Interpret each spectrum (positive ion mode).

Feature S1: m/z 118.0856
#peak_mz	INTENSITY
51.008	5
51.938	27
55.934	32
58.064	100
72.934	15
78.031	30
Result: The ion is C5H12NO2+. Much of the strong signal is not assigned to this ion. tR 0.9 min.

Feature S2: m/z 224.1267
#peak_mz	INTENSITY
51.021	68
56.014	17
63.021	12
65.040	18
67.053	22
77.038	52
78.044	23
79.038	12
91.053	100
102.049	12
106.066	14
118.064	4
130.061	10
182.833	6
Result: The ion is C12H18NO3+. This scan alone may not settle the call. (p = 0.97). tR 0.9 min.
Peaks:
  51.021 = C4H3+ (C8H15NO3 lost)
  56.014 = C2H2NO+ (C10H16O2 lost)
  63.021 = C5H3+ (C7H15NO3 lost)
  65.040 = C5H5+ (C7H13NO3 lost)
  67.053 = C5H7+ (C7H11NO3 lost)
  77.038 = C6H5+ (C6H13NO3 lost)
  79.038 = C2H7O3+ (C10H11N lost)
  91.053 = C7H7+ (C5H11NO3 lost)
  106.066 = C7H8N+ (C5H10O3 lost)
  118.064 = C8H8N+ (C4H10O3 lost)

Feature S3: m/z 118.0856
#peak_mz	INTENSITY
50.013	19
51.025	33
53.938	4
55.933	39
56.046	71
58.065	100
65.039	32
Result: The ion is C5H12NO2+. This scan alone may not settle the call. (p = 0.96). tR 1.0 min.
Peaks:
  58.065 = C3H8N+ (C2H4O2 lost)
  65.039 = C5H5+ (2 H2O + NH3 lost)

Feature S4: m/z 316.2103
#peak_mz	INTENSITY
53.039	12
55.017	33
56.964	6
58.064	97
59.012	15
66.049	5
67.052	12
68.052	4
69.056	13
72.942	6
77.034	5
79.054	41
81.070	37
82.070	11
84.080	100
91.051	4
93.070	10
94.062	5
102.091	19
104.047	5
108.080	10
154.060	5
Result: Best ion formula, uncertain: C16H30NO5+. This scan alone may not settle the call. (p = 0.78). tR 1.0 min.
Peaks:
  53.039 = C4H5+
  55.017 = C3H3O+
  58.064 = C3H8N+
  59.012 = C2H3O2+
  79.054 = C6H7+
  81.070 = C6H9+
  84.080 = C5H10N+
  93.070 = C7H9+
  102.091 = C5H12NO+
  108.080 = C7H10N+

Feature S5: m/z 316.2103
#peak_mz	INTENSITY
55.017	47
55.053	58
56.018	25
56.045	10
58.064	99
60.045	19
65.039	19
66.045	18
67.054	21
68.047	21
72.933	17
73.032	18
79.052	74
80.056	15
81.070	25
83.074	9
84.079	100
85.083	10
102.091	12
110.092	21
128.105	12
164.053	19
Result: Best ion formula, uncertain: C16H30NO5+. (p = 0.64). tR 1.0 min.
Peaks:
  55.017 = C3H3O+
  55.053 = C4H7+
  58.064 = C3H8N+
  60.045 = C2H6NO+
  65.039 = C5H5+
  67.054 = C5H7+
  81.070 = C6H9+
  84.079 = C5H10N+
  102.091 = C5H12NO+
  164.053 = C5H10NO5+ (C11H20 lost)

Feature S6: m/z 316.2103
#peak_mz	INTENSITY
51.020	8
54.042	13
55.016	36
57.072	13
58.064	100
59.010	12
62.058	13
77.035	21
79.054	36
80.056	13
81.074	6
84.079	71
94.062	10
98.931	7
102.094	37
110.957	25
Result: C16H30NO5+; most likely C16H29NO5 as [M+H]+. No structure assigned. This scan alone may not settle the call. (p = 0.73). tR 1.0 min.
Peaks:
  58.064 = C3H8N+
  62.058 = C2H8NO+
  79.054 = C6H7+
  84.079 = C5H10N+

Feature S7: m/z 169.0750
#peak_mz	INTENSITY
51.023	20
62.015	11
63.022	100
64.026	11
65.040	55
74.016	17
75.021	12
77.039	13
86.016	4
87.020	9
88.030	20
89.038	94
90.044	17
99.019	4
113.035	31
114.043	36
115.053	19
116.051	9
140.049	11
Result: Tentatively Norharman, c1ccc2c(c1)[nH]c1cnccc12 (C11H8N2, [M+H]+). (p = 0.53). tR 1.1 min.
Peaks:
  51.023 = C4H3+ (C7H6N2 lost)
  63.022 = C5H3+ (C6H6N2 lost)
  77.039 = C6H5+ (C5H4N2 lost)
  89.038 = C7H5+ (C4H4N2 lost)
  115.053 = C9H7+ (C2H2N2 lost)
  140.049 = C10H6N+ (CH3N lost)
Chance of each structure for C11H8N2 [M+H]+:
  0.53 Norharman, c1ccc2c(c1)[nH]c1cnccc12
  0.04 C1=Cc2c[nH]c3cccc(c23)C=N1
  0.43 not listed

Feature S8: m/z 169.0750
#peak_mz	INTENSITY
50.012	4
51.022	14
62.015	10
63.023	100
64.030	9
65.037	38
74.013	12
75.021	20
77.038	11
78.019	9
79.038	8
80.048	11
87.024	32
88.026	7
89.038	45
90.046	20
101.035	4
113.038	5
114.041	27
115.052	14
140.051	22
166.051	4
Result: Tentatively Norharman, c1ccc2c(c1)[nH]c1cnccc12 (C11H8N2, [M+H]+). (p = 0.52). tR 1.1 min.
Peaks:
  51.022 = C4H3+ (C7H6N2 lost)
  63.023 = C5H3+ (C6H6N2 lost)
  65.037 = C5H5+ (C6H4N2 lost)
  77.038 = C6H5+ (C5H4N2 lost)
  80.048 = C5H6N+ (C6H3N lost)
  89.038 = C7H5+ (C4H4N2 lost)
  113.038 = C9H5+ (C2H4N2 lost)
  115.052 = C9H7+ (C2H2N2 lost)
Chance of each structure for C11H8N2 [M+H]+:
  0.52 Norharman, c1ccc2c(c1)[nH]c1cnccc12
  0.04 C1=Cc2c[nH]c3cccc(c23)C=N1
  0.44 not listed

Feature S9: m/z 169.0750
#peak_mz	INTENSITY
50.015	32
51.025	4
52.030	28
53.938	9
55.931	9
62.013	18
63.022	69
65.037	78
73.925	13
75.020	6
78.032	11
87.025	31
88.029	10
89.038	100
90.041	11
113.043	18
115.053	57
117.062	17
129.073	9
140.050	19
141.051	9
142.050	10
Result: Tentatively Norharman, c1ccc2c(c1)[nH]c1cnccc12 (C11H8N2, [M+H]+). (p = 0.50). tR 1.1 min.
Peaks:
  63.022 = C5H3+ (C6H6N2 lost)
  65.037 = C5H5+ (C6H4N2 lost)
  78.032 = C5H4N+ (C6H5N lost)
  89.038 = C7H5+ (C4H4N2 lost)
  115.053 = C9H7+ (C2H2N2 lost)
  140.050 = C10H6N+ (CH3N lost)
Chance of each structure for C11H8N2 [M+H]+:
  0.50 Norharman, c1ccc2c(c1)[nH]c1cnccc12
  0.04 C1=Cc2c[nH]c3cccc(c23)C=N1
  0.46 not listed

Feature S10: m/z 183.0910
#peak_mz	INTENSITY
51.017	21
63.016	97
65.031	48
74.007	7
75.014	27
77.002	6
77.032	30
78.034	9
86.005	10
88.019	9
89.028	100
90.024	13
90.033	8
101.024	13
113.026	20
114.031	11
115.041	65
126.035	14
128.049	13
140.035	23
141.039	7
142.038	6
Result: Best ion formula, uncertain: C12H11N2+. This scan alone may not settle the call. Much of the strong signal is not assigned to this ion. tR 1.1 min.

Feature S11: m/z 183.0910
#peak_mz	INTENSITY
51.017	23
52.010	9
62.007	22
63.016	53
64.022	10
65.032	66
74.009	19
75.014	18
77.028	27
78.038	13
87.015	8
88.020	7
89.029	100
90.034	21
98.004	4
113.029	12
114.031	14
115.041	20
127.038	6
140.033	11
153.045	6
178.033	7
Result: Best ion formula, uncertain: C12H11N2+. This scan alone may not settle the call. Much of the strong signal is not assigned to this ion. tR 1.1 min.

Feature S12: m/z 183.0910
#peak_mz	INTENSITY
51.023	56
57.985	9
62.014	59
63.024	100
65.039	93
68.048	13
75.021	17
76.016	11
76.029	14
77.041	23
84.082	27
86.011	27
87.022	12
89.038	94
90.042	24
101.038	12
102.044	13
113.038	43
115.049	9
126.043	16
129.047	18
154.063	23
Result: Tentatively Harman, Cc1nccc2c1[nH]c1ccccc12 (C12H10N2, [M+H]+). (p = 0.51). tR 1.1 min.
Peaks:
  51.023 = C4H3+ (C8H8N2 lost)
  63.024 = C5H3+ (C7H8N2 lost)
  65.039 = C5H5+ (C7H6N2 lost)
  68.048 = C4H6N+ (C8H5N lost)
  89.038 = C7H5+ (C5H6N2 lost)
  101.038 = C8H5+ (C4H6N2 lost)
  113.038 = C9H5+ (C3H6N2 lost)
  154.063 = C11H8N+ (CH3N lost)
Chance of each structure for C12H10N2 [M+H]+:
  0.51 Harman, Cc1nccc2c1[nH]c1ccccc12
  0.03 Marinoquinoline A, Cc1nc2ccccc2c2cc[nH]c12
  0.46 not listed

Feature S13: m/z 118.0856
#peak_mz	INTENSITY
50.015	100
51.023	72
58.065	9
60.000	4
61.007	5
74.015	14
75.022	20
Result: Best ion formula, uncertain: C5H12NO2+. (p = 0.67). tR 1.1 min.
Peaks:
  51.023 = C4H3+ (CH9NO2 lost)
  58.065 = C3H8N+ (C2H4O2 lost)

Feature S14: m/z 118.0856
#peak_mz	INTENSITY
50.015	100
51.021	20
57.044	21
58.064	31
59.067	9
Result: Best ion formula, uncertain: C5H12NO2+. (p = 0.88). tR 1.2 min.
Peaks:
  51.021 = C4H3+ (CH9NO2 lost)
  58.064 = C3H8N+ (C2H4O2 lost)

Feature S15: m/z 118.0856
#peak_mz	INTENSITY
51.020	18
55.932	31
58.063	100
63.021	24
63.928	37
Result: The ion is C5H12NO2+. tR 1.2 min.

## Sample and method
Organism: Antarctic bacteria
Instrument: Agilent QTOF
Study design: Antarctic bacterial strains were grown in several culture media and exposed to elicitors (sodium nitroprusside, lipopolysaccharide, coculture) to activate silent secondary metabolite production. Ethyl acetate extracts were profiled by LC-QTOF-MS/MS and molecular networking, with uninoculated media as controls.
Sample metadata: medium: ISP4
Dataset: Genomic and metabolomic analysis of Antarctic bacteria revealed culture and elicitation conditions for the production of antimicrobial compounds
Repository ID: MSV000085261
